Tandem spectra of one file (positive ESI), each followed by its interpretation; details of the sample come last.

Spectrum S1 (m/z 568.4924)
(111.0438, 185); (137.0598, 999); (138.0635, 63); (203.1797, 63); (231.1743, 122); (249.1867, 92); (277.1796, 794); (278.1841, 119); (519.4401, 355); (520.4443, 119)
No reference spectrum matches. Candidate ion formulas, none certain: C34H66NO5+ (score 0.88, explains 79%). If C34H66NO5+: main product ions: 519.4401 C33H59O4+, 277.1796 C17H25O3+, 231.1743 C16H23O+, 203.1797 C15H23+, 137.0598 C8H9O2+, 111.0438 C6H7O2+. RT = 22.0 min

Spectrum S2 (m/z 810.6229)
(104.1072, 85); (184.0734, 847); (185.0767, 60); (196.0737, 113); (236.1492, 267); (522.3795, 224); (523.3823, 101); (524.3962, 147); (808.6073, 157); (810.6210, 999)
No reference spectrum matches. Formula: undetermined. Small ions: 104.1072 C5H14NO+. RT = 22.1 min

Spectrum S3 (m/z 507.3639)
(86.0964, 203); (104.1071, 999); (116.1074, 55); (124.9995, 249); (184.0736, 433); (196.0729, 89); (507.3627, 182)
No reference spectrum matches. Formula: undetermined. Small ions: 116.1074 C6H14NO+, 104.1071 C5H14NO+, 86.0964 C5H12N+. Commonly read as 104.1071 (choline), though other structures fit. RT = 12.6 min

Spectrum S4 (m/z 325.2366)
(79.0538, 167) C6H7+; (81.0697, 211) C6H9+; (91.0537, 87) C7H7+; (93.0699, 140) C7H9+; (95.0856, 125) C7H11+; (105.0698, 99) C8H9+; (107.0849, 104) C8H11+; (121.1008, 86) C9H13+; (131.0852, 94) C10H11+; (137.0597, 999) C8H9O2+
Likely formula C19H32O4 ([M+H]+, ion C19H33O4+). Confidence 0.78. RT = 10.8 min

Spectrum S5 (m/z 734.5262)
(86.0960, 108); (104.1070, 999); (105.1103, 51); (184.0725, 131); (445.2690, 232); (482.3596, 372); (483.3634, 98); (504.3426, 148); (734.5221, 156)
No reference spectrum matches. Formula: undetermined. Small ions: 104.1070 C5H14NO+, 86.0960 C5H12N+. Commonly read as 104.1070 (choline), though other structures fit. RT = 13.1 min

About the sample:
Source: Orbicella faveolata
MS platform: impact II
Study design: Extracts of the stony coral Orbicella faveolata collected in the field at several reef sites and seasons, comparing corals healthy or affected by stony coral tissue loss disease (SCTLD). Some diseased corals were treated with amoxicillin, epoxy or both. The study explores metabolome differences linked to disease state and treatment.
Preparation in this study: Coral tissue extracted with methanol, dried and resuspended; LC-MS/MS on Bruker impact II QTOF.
Sample metadata: time: Winter; treatment: amoxicillin and epoxy; health: healthy (SCTLD absent); material: coral tissue extract; setting: ECA
Study: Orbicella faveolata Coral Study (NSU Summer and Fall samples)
